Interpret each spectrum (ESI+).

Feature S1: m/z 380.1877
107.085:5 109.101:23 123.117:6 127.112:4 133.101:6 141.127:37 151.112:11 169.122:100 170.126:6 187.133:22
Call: Tentative formulas, best first: C20H30NO4S+ (93% of fragment height). The first would be C20H29NO4S as [M+H]+. If C20H30NO4S+: fragments: 187.133 C10H19O3+, 169.122 C10H17O2+, 151.112 C10H15O+, 141.127 C9H17O+, 133.101 C10H13+, 127.112 C8H15O+, 123.117 C9H15+, 109.101 C8H13+, 107.085 C8H11+. Observed at 200 s.

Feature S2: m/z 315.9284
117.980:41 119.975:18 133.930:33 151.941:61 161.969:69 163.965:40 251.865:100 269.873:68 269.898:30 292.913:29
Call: Reads as inorganic or metal-containing ion. Observed at 711 s.

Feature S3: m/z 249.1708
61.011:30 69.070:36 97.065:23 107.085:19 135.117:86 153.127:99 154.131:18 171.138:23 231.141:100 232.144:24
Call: Small ions: 171.138 C10H19O2+, 69.070 C5H9+. Observed at 246 s.

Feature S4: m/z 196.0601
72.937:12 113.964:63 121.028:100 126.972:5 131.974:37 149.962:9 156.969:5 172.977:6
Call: The ion is C9H10NO4+. Observed at 410 s.

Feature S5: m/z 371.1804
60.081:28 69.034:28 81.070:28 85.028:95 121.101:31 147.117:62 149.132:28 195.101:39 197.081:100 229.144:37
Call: Tentative formulas, best first: C17H27N2O7+ (100% of fragment height). If C17H27N2O7+: assigned ions: 229.144 C12H21O4+, 197.081 C10H13O4+, 195.101 C11H15O3+, 149.132 C11H17+, 147.117 C11H15+, 121.101 C9H13+, 85.028 C4H5O2+, 81.070 C6H9+, 69.034 C4H5O+, 60.081 C3H10N+. Observed at 201 s.

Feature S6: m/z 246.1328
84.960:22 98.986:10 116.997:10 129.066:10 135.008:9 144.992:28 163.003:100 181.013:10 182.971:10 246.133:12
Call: No annotation. Observed at 425 s.

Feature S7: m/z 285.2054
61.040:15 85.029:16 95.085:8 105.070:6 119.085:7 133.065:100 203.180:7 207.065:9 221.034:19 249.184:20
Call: Tentative composition C16H29O4+. Observed at 313 s.
Assigned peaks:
- 249.184 C16H25O2+
- 203.180 C15H23+
- 133.065 C9H9O+
- 119.085 C9H11+
- 105.070 C8H9+
- 95.085 C7H11+
- 85.029 C4H5O2+
Candidates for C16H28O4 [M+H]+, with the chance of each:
- Koninginin A, CCCCCCC1OC23OC1CCC2C(O)CCC3O: 0.15
- Koninginin C, CCCCCCC1OC23OC1CCC2CC(O)CC3O: 0.08
- none of these: 0.77

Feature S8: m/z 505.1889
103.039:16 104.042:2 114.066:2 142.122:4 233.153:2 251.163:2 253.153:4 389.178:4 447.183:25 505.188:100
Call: Small ions: 114.066 C4H8N3O+, 103.039 C4H7O3+. Observed at 159 s.

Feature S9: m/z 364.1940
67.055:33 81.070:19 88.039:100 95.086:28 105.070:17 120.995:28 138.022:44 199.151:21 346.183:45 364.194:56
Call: Tentative composition C20H30NO3S+. This scan alone may not settle the call. Observed at 289 s.
Assigned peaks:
- 364.194 C20H30NO3S+ precursor
- 346.183 C20H28NO2S+
- 199.151 C12H23S+
- 138.022 C3H8NO3S+
- 120.995 C3H5O3S+
- 105.070 C8H9+
- 95.086 C7H11+
- 88.039 C3H6NO2+
- 81.070 C6H9+
- 67.055 C5H7+

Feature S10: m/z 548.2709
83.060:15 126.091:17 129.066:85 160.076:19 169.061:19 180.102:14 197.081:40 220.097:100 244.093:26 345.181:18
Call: Small ions: 169.061 C7H9N2O3+, 129.066 C5H9N2O2+, 126.091 C7H12NO+, 83.060 C4H7N2+. Tentative formulas, best first: C26H38N5O8+ (100% of fragment height). Observed at 196 s.

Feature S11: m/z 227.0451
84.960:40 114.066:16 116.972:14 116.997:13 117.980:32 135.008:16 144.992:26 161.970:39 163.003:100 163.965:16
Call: No confident match or formula. Observed at 428 s.

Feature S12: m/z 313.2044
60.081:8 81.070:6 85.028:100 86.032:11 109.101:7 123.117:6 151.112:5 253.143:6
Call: Small ions: 151.112 C10H15O+, 123.117 C9H15+, 109.101 C8H13+, 85.028 C4H5O2+, 81.070 C6H9+, 60.081 C3H10N+. Often a marker: 85.028 (the acylcarnitine marker); isomers are possible. Observed at 232 s.

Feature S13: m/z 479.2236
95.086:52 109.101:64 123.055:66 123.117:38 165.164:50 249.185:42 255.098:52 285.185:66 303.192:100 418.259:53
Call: Ion C23H36NaO9+, likely [M+Na]+ of C23H36O9; structure open. This scan alone may not settle the call. Observed at 284 s.
Assigned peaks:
- 303.192 C17H28NaO3+
- 285.185 C19H25O2+
- 255.098 C14H16NaO3+
- 249.185 C16H25O2+
- 165.164 C12H21+
- 123.117 C9H15+
- 109.101 C8H13+
- 95.086 C7H11+

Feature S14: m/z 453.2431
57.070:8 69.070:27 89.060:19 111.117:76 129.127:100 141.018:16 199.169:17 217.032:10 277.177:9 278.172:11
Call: Small ions: 141.018 C6H5O4+, 129.127 C8H17O+, 111.117 C8H15+, 89.060 C4H9O2+, 69.070 C5H9+, 57.070 C4H9+. Often a marker: 89.060 (polyethylene glycol unit); isomers are possible. Observed at 260 s.

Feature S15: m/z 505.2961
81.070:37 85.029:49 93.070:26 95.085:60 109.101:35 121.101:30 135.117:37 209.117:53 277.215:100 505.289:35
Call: Small ions: 135.117 C10H15+, 121.101 C9H13+, 109.101 C8H13+, 95.085 C7H11+, 93.070 C7H9+, 85.029 C4H5O2+, 81.070 C6H9+. Tentative formulas, best first: C32H41O5+ (92% of fragment height). Observed at 279 s.

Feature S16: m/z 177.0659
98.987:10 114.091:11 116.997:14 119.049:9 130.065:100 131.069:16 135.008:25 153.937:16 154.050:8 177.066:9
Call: Ion C9H9N2O2+, likely [M+H]+ of C9H8N2O2; structure open. Observed at 331 s.

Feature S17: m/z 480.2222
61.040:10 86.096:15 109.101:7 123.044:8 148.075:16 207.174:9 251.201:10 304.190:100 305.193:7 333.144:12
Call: Precursor loses C6H8O6 to 304.190. Small ions: 123.044 C7H7O2+, 109.101 C8H13+, 86.096 C5H12N+. Observed at 250 s.

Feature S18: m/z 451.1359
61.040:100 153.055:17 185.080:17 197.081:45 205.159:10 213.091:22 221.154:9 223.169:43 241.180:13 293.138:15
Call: Small ions: 153.055 C8H9O3+. Tentative formulas, best first: C21H27N2O5S2+ (97% of fragment height). Observed at 201 s.

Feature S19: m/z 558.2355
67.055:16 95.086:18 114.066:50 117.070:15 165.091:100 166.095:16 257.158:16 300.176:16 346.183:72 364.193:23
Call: Small ions: 117.070 C9H9+, 114.066 C4H8N3O+, 95.086 C7H11+, 67.055 C5H7+. Observed at 266 s.

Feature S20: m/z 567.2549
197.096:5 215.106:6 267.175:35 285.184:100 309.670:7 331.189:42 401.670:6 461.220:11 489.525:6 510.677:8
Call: Tentative formulas, best first: C27H39N2O11+ (63% of fragment height). Observed at 292 s.

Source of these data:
Sample origin: Homo sapiens
Mass spectrometer: Q Exactive
Clinical group: type 1 diabetes, overweight
Method: C18 RP-UHPLC, positive mode, Q Exactive
Material: urine
Project: IIN - Seed Urine Data
Repository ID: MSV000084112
